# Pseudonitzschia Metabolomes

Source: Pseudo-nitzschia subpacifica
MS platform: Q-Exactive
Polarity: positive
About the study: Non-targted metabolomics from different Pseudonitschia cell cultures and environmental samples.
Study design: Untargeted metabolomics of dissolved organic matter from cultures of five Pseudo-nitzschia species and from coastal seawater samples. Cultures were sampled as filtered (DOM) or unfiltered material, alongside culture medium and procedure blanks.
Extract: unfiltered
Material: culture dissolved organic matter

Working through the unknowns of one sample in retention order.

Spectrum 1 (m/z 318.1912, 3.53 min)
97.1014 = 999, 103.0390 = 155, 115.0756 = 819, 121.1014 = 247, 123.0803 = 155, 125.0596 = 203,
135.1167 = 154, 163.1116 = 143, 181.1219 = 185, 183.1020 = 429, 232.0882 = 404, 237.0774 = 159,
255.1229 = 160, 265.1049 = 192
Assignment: Tentative composition C15H28NO6+.
Assigned peaks: m/z 97.1014 C7H13+ | m/z 103.0390 C4H7O3+ | m/z 115.0756 C6H11O2+ | m/z 121.1014 C9H13+ (C6H15NO6 lost) | m/z 123.0803 C8H11O+ (C7H17NO5 lost) | m/z 125.0596 C7H9O2+ (C8H19NO4 lost) | m/z 135.1167 C10H15+ (C5H13NO6 lost) | m/z 163.1116 C11H15O+ (C4H13NO5 lost) | m/z 181.1219 C11H17O2+ (C4H11NO4 lost) | m/z 183.1020 C10H15O3+ (C5H13NO3 lost) | m/z 255.1229 C13H19O5+ (C2H9NO lost)

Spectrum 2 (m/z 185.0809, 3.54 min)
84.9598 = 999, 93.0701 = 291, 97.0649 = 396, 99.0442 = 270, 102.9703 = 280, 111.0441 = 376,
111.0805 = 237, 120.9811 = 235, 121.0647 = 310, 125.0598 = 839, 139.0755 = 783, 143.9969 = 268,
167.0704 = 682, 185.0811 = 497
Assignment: Likely formula C9H12O4 ([M+H]+, ion C9H13O4+).
Assigned peaks: m/z 93.0701 C7H9+ (C2H4O4 lost) | m/z 97.0649 C6H9O+ (C3H4O3 lost) | m/z 99.0442 C5H7O2+ (C4H6O2 lost) | m/z 111.0441 C6H7O2+ (C3H6O2 lost) | m/z 111.0805 C7H11O+ (C2H2O3 lost) | m/z 121.0647 C8H9O+ (CH2O2 + H2O lost) | m/z 125.0598 C7H9O2+ (C2H4O2 lost) | m/z 139.0755 C8H11O2+ (CH2O2 lost) | m/z 167.0704 C9H11O3+ (H2O lost) | m/z 185.0811 C9H13O4+ precursor

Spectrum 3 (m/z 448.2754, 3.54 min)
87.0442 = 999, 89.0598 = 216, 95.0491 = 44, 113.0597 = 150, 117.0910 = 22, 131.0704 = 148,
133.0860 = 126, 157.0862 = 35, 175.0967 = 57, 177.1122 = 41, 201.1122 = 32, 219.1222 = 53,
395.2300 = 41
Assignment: Tentative composition C18H42NO11+.
Assigned peaks: m/z 87.0442 C4H7O2+ | m/z 89.0598 C4H9O2+ | m/z 95.0491 C6H7O+ | m/z 113.0597 C6H9O2+ | m/z 131.0704 C6H11O3+ | m/z 133.0860 C6H13O3+ | m/z 175.0967 C8H15O4+ | m/z 177.1122 C8H17O4+ | m/z 219.1222 C10H19O5+

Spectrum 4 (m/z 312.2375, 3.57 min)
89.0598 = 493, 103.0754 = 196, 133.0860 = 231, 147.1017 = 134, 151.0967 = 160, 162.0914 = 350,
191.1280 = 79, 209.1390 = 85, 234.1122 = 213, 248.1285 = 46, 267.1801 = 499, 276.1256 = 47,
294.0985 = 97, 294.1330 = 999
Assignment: Likely formula C14H30O6 ([M+NH4]+, ion C14H34NO6+).
Assigned peaks: m/z 89.0598 C4H9O2+ | m/z 103.0754 C5H11O2+ | m/z 133.0860 C6H13O3+ (C8H21NO3 lost) | m/z 147.1017 C7H15O3+ (C7H19NO3 lost) | m/z 151.0967 C6H15O4+ (C8H19NO2 lost) | m/z 209.1390 C9H21O5+ (C5H13NO lost) | m/z 267.1801 C12H27O6+ (C2H7N lost)

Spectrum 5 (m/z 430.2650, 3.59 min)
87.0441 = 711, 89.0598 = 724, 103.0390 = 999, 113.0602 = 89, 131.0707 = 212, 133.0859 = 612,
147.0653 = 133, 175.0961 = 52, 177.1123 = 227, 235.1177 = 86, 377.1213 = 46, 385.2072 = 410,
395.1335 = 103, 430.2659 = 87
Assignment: Tentatively CCOC(=O)COCCOCCOCCOCCOCCOCCOCCO (C18H36O10, [M+NH4]+).
Candidates for C18H36O10 [M+NH4]+, with the chance of each: CCOC(=O)COCCOCCOCCOCCOCCOCCOCCO: 67% | COC(=O)CCOCCOCCOCCOCCOCCOCCOCCO: 5% | not listed: 28%
Assigned peaks: m/z 87.0441 C4H7O2+ | m/z 89.0598 C4H9O2+ | m/z 103.0390 C4H7O3+ | m/z 113.0602 C6H9O2+ | m/z 131.0707 C6H11O3+ | m/z 133.0859 C6H13O3+ | m/z 147.0653 C6H11O4+ | m/z 175.0961 C8H15O4+ | m/z 177.1123 C8H17O4+ | m/z 235.1177 C10H19O6+ (C8H21NO4 lost) | m/z 385.2072 C16H33O10+ (C2H7N lost) | m/z 430.2659 C18H40NO10+ precursor

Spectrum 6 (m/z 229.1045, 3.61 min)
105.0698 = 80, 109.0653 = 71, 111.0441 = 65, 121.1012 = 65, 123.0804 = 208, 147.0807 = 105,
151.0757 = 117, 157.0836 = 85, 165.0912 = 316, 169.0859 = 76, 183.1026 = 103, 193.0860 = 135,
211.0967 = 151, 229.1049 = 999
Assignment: Tentative composition C9H18NaO5+.
Assigned peaks: m/z 105.0698 C8H9+ (CH9NaO5 lost) | m/z 109.0653 C7H9O+ (C2H9NaO4 lost) | m/z 111.0441 C6H7O2+ (C3H11NaO3 lost) | m/z 121.1012 C9H13+ (H5NaO5 lost) | m/z 123.0804 C8H11O+ (CH7NaO4 lost) | m/z 151.0757 C9H11O2+ (H7NaO3 lost) | m/z 157.0836 C6H14NaO3+ (C3H4O2 lost) | m/z 169.0859 C9H13O3+ (H5NaO2 lost) | m/z 229.1049 C9H18NaO5+ precursor

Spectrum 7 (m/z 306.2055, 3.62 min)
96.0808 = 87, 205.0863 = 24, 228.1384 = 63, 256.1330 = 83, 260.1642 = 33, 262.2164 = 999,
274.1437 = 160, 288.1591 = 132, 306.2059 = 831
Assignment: Tentative composition C18H28NO3+.
Assigned peaks: m/z 96.0808 C6H10N+ | m/z 228.1384 C15H18NO+ (C3H10O2 lost) | m/z 262.2164 C17H28NO+ (CO2 lost) | m/z 306.2059 C18H28NO3+ precursor

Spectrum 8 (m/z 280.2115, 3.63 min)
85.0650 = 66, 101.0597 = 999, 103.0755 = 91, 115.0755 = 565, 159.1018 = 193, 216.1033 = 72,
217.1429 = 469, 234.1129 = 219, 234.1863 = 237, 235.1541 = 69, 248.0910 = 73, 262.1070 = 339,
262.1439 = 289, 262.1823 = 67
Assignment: Tentative composition C13H30NO5+. The call may need more than this one scan.
Assigned peaks: m/z 85.0650 C5H9O+ (C8H21NO4 lost) | m/z 101.0597 C5H9O2+ (C8H21NO3 lost) | m/z 103.0755 C5H11O2+ (C8H19NO3 lost) | m/z 115.0755 C6H11O2+ (C7H19NO3 lost) | m/z 217.1429 C11H21O4+ (C2H9NO lost) | m/z 235.1541 C11H23O5+ (C2H7N lost)

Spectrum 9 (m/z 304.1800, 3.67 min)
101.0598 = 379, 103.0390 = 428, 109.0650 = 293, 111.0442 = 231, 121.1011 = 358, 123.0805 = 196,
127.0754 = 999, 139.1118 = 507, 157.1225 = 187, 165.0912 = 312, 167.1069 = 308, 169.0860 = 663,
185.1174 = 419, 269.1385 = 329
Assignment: By mass alone: 167.1069 C10H15O2+, 157.1225 C9H17O2+, 139.1118 C9H15O+, 127.0754 C7H11O2+, 123.0805 C8H11O+, 121.1011 C9H13+, 111.0442 C6H7O2+, 109.0650 C7H9O+, 103.0390 C4H7O3+, 101.0598 C5H9O2+.

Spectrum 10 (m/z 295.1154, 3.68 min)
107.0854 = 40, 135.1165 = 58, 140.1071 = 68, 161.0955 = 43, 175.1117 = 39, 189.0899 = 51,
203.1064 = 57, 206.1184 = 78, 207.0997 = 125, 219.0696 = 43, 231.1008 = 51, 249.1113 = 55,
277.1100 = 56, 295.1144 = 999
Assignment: Tentative composition C13H20NaO6+. A better scan would help confirm this.
Assigned peaks: m/z 107.0854 C8H11+ (C5H9NaO6 lost) | m/z 135.1165 C10H15+ (C3H5NaO6 lost) | m/z 161.0955 C11H13O+ (C2H7NaO5 lost) | m/z 175.1117 C12H15O+ (CH5NaO5 lost) | m/z 203.1064 C13H15O2+ (H5NaO4 lost) | m/z 207.0997 C10H16NaO3+ (C3H4O3 lost) | m/z 295.1144 C13H20NaO6+ precursor

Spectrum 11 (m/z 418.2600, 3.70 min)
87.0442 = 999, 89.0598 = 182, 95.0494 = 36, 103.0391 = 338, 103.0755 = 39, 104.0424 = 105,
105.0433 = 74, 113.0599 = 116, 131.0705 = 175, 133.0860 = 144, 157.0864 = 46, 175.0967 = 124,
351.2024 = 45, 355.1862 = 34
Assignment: By mass alone: 133.0860 C6H13O3+, 131.0705 C6H11O3+, 113.0599 C6H9O2+, 103.0391 C4H7O3+, 89.0598 C4H9O2+, 87.0442 C4H7O2+. Ranked ion formulas (unconfirmed): C24H36NO5+ (score 0.36, explains 79%).

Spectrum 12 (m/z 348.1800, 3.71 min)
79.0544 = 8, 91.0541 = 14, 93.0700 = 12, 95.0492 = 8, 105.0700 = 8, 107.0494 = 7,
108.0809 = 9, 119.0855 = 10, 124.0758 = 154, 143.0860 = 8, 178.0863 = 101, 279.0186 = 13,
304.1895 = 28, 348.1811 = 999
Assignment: Tentative composition C19H26NO5+.
Assigned peaks: m/z 79.0544 C6H7+ | m/z 91.0541 C7H7+ | m/z 93.0700 C7H9+ | m/z 95.0492 C6H7O+ | m/z 105.0700 C8H9+ | m/z 107.0494 C7H7O+ | m/z 108.0809 C7H10N+ | m/z 119.0855 C9H11+ | m/z 124.0758 C7H10NO+ | m/z 143.0860 C11H11+ | m/z 178.0863 C10H12NO2+ (C9H14O3 lost) | m/z 348.1811 C19H26NO5+ precursor

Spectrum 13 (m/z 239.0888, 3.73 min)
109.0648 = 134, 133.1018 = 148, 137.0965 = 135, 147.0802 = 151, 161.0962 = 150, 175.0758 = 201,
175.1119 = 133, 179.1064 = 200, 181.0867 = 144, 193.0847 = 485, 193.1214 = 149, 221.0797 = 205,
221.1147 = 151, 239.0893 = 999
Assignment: Likely formula C10H16O5 ([M+Na]+, ion C10H16NaO5+).
Assigned peaks: m/z 109.0648 C7H9O+ (C3H7NaO4 lost) | m/z 137.0965 C9H13O+ (CH3NaO4 lost) | m/z 147.0802 C10H11O+ (H5NaO4 lost) | m/z 181.0867 C10H13O3+ (H3NaO2 lost) | m/z 239.0893 C10H16NaO5+ precursor

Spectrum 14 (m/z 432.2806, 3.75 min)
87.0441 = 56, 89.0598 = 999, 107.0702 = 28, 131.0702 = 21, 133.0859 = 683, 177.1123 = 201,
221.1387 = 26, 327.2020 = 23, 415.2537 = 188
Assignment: Likely Nonaethylene glycol, OCCOCCOCCOCCOCCOCCOCCOCCOCCO (C18H38O10, [M+NH4]+).
Candidates for C18H38O10 [M+NH4]+, with the chance of each: Nonaethylene glycol, OCCOCCOCCOCCOCCOCCOCCOCCOCCO: 88% | not listed: 12%
Assigned peaks: m/z 87.0441 C4H7O2+ | m/z 89.0598 C4H9O2+ | m/z 133.0859 C6H13O3+ | m/z 177.1123 C8H17O4+ | m/z 415.2537 C18H39O10+ (NH3 lost)

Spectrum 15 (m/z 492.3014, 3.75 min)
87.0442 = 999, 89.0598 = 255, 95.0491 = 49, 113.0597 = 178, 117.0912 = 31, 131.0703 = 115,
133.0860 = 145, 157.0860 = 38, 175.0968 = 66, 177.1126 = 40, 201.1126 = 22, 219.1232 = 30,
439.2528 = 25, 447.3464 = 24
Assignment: [M+NH4]+ of C20H42O12; a weak lead is OCCOCCOCCOCCOCCOOCCOCCOCCOCCOCCO or something close to it.
Candidates for C20H42O12 [M+NH4]+, with the chance of each: OCCOCCOCCOCCOCCOOCCOCCOCCOCCOCCO: 20% | not listed: 80%
Assigned peaks: m/z 87.0442 C4H7O2+ | m/z 89.0598 C4H9O2+ | m/z 95.0491 C6H7O+ | m/z 113.0597 C6H9O2+ | m/z 131.0703 C6H11O3+ | m/z 133.0860 C6H13O3+ | m/z 175.0968 C8H15O4+

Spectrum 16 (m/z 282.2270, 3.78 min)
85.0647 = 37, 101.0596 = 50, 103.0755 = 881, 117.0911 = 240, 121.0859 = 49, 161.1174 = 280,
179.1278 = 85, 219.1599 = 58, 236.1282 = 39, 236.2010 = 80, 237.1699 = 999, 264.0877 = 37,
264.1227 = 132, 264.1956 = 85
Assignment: Likely formula C13H28O5 ([M+NH4]+, ion C13H32NO5+).
Assigned peaks: m/z 101.0596 C5H9O2+ (C8H23NO3 lost) | m/z 103.0755 C5H11O2+ (C8H21NO3 lost) | m/z 117.0911 C6H13O2+ (C7H19NO3 lost) | m/z 121.0859 C5H13O3+ (C8H19NO2 lost) | m/z 179.1278 C8H19O4+ (C5H13NO lost) | m/z 219.1599 C11H23O4+ (C2H9NO lost) | m/z 237.1699 C11H25O5+ (C2H7N lost)

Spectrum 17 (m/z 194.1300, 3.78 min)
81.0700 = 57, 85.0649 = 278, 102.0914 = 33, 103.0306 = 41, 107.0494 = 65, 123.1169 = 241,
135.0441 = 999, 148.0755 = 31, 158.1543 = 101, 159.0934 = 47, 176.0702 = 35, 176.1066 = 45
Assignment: Losses from the precursor: HCl to 158.1543. By mass alone: 158.1543 C9H20NO+, 123.1169 C9H15+, 107.0494 C7H7O+, 85.0649 C5H9O+, 81.0700 C6H9+.

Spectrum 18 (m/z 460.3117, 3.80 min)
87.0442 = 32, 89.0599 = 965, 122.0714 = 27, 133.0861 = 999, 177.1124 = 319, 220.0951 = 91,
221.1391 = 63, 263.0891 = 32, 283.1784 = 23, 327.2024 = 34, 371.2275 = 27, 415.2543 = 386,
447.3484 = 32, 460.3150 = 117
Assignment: Tentatively PEG-10EO, CCOCCOCCOCCOCCOCCOCCOCCOCCOCCO (C20H42O10, [M+NH4]+).
Candidates for C20H42O10 [M+NH4]+, with the chance of each: PEG-10EO, CCOCCOCCOCCOCCOCCOCCOCCOCCOCCO: 54% | not listed: 46%
Assigned peaks: m/z 89.0599 C4H9O2+ | m/z 133.0861 C6H13O3+ | m/z 177.1124 C8H17O4+ | m/z 221.1391 C10H21O5+ | m/z 415.2543 C18H39O10+ (C2H7N lost) | m/z 460.3150 C20H46NO10+ precursor

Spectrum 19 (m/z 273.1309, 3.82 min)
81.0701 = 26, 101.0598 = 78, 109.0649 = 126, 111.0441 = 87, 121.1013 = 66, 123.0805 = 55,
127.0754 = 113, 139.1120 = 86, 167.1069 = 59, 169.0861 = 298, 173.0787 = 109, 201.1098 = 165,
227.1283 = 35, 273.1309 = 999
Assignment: Likely formula C11H22O6 ([M+Na]+, ion C11H22NaO6+). A better scan would help confirm this.
Assigned peaks: m/z 81.0701 C6H9+ (C5H13NaO6 lost) | m/z 101.0598 C5H9O2+ (C6H13NaO4 lost) | m/z 109.0649 C7H9O+ (C4H13NaO5 lost) | m/z 111.0441 C6H7O2+ (C5H15NaO4 lost) | m/z 121.1013 C9H13+ (C2H9NaO6 lost) | m/z 123.0805 C8H11O+ (C3H11NaO5 lost) | m/z 127.0754 C7H11O2+ (C4H11NaO4 lost) | m/z 139.1120 C9H15O+ (C2H7NaO5 lost) | m/z 167.1069 C10H15O2+ (CH7NaO4 lost) | m/z 169.0861 C9H13O3+ (C2H9NaO3 lost) | m/z 173.0787 C6H14NaO4+ (C5H8O2 lost) | m/z 201.1098 C8H18NaO4+ (C3H4O2 lost) | m/z 273.1309 C11H22NaO6+ precursor

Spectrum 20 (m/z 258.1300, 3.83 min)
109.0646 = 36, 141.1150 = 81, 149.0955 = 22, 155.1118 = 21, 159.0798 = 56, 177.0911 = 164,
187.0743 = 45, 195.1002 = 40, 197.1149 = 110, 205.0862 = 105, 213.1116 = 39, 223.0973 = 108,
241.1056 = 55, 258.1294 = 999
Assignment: Unknown.

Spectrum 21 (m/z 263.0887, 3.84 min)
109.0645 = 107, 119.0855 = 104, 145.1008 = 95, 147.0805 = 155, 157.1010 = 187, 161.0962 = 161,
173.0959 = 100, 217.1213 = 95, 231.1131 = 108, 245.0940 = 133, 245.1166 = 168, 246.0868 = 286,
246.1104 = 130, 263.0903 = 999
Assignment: Tentative composition C12H16NaO5+.
Assigned peaks: m/z 109.0645 C7H9O+ (C5H7NaO4 lost) | m/z 119.0855 C9H11+ (C3H5NaO5 lost) | m/z 145.1008 C11H13+ (CH3NaO5 lost) | m/z 147.0805 C10H11O+ (C2H5NaO4 lost) | m/z 161.0962 C11H13O+ (CH3NaO4 lost) | m/z 246.0868 C12H15NaO4+• | m/z 263.0903 C12H16NaO5+ precursor

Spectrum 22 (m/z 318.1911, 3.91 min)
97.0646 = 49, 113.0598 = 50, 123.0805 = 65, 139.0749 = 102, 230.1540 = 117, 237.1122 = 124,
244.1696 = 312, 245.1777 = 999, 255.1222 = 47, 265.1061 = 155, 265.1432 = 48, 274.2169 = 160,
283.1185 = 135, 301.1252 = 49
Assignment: The ion is C15H28NO6+. A better scan would help confirm this.

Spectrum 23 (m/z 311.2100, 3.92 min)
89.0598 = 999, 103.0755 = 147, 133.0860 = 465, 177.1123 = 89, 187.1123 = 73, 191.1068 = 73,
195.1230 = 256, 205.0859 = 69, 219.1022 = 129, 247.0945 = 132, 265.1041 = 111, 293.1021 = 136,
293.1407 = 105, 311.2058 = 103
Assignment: By mass alone: 133.0860 C6H13O3+, 103.0755 C5H11O2+, 89.0598 C4H9O2+.

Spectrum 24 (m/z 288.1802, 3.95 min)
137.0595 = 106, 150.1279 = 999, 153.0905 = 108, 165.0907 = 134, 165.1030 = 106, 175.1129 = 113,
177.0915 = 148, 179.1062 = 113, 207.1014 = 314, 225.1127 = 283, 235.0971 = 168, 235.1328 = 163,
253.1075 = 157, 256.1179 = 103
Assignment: Tentative composition C14H26NO5+.
Assigned peaks: m/z 137.0595 C8H9O2+ (C6H17NO3 lost) | m/z 150.1279 C10H16N+ (C4H10O5 lost) | m/z 153.0905 C9H13O2+ (C5H13NO3 lost) | m/z 177.0915 C11H13O2+ (C3H13NO3 lost) | m/z 179.1062 C11H15O2+ (C3H11NO3 lost) | m/z 207.1014 C12H15O3+ (C2H11NO2 lost) | m/z 225.1127 C12H17O4+ (C2H9NO lost) | m/z 235.1328 C14H19O3+ (2 H2O + NH3 lost)

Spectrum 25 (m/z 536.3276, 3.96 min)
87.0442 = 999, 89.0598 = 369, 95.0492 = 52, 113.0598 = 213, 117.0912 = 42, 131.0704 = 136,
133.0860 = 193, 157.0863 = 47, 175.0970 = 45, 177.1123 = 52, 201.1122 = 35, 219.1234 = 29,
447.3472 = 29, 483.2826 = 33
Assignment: Likely formula C22H46O13 ([M+NH4]+, ion C22H50NO13+).
Assigned peaks: m/z 87.0442 C4H7O2+ | m/z 89.0598 C4H9O2+ | m/z 95.0492 C6H7O+ | m/z 113.0598 C6H9O2+ | m/z 117.0912 C6H13O2+ | m/z 131.0704 C6H11O3+ | m/z 133.0860 C6H13O3+ | m/z 157.0863 C8H13O3+ | m/z 175.0970 C8H15O4+ | m/z 177.1123 C8H17O4+

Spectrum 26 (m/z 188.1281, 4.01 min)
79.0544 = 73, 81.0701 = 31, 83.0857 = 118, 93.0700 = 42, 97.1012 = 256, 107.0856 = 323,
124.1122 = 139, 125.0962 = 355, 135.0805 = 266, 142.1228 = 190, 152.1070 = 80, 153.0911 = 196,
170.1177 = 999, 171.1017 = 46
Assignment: Tentatively 9-amino-9-oxononanoic acid, NC(=O)CCCCCCCC(=O)O (C9H17NO3, [M+H]+).
Candidates for C9H17NO3 [M+H]+, with the chance of each: 9-amino-9-oxononanoic acid, NC(=O)CCCCCCCC(=O)O: 53% | 8-amino-7-oxononanoic acid, CC(N)C(=O)CCCCCC(=O)O: 7% | 8-amino-2-methyl-8-oxooctanoic acid, CC(CCCCCC(N)=O)C(=O)O: 5% | not listed: 35%
Assigned peaks: m/z 79.0544 C6H7+ (C3H11NO3 lost) | m/z 83.0857 C6H11+ (C3H7NO3 lost) | m/z 93.0700 C7H9+ (C2H9NO3 lost) | m/z 97.1012 C7H13+ (C2H5NO3 lost) | m/z 107.0856 C8H11+ (CH7NO3 lost) | m/z 124.1122 C8H14N+ (CH2O2 + H2O lost) | m/z 125.0962 C8H13O+ (CH5NO2 lost) | m/z 135.0805 C9H11O+ (2 H2O + NH3 lost) | m/z 142.1228 C8H16NO+ (CH2O2 lost) | m/z 152.1070 C9H14NO+ (2 H2O lost) | m/z 153.0911 C9H13O2+ (H2O + NH3 lost) | m/z 170.1177 C9H16NO2+ (H2O lost) | m/z 171.1017 C9H15O3+ (NH3 lost)

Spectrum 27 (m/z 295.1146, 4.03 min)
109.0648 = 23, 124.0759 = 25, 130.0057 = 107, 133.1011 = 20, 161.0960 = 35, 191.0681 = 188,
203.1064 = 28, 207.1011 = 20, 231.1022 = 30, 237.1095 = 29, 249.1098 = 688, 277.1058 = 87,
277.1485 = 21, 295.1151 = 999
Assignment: Tentative composition C13H20NaO6+. Another ion of the same compound would help confirm this.
Assigned peaks: m/z 161.0960 C11H13O+ (C2H7NaO5 lost) | m/z 191.0681 C9H12NaO3+ (C4H8O3 lost) | m/z 203.1064 C13H15O2+ (H5NaO4 lost) | m/z 237.1095 C11H18NaO4+ (C2H2O2 lost) | m/z 249.1098 C12H18NaO4+ (CH2O2 lost) | m/z 277.1058 C13H18NaO5+ (H2O lost) | m/z 295.1151 C13H20NaO6+ precursor

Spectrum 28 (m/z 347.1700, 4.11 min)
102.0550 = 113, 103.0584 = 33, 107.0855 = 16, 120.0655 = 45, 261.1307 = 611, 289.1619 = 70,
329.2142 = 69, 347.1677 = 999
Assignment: By mass alone: 120.0655 C4H10NO3+, 102.0550 C4H8NO2+.

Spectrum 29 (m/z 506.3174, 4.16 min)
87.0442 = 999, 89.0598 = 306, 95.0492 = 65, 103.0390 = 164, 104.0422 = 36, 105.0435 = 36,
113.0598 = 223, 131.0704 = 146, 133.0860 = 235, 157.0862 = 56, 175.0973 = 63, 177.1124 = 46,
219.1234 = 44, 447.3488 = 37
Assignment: Tentative composition C21H48NO12+.
Candidates for C21H44O12 [M+NH4]+, with the chance of each: OCCOCCOCC(COCCOCCO)(COCCOCCO)COCCOCCO: 10% | COC(O)COCCOCCOCCOCCOCCOCCOCCOCCOCCO: 5% | not listed: 85%
Assigned peaks: m/z 87.0442 C4H7O2+ | m/z 89.0598 C4H9O2+ | m/z 95.0492 C6H7O+ | m/z 103.0390 C4H7O3+ | m/z 113.0598 C6H9O2+ | m/z 131.0704 C6H11O3+ | m/z 133.0860 C6H13O3+ | m/z 157.0862 C8H13O3+ | m/z 175.0973 C8H15O4+ | m/z 177.1124 C8H17O4+ | m/z 219.1234 C10H19O5+
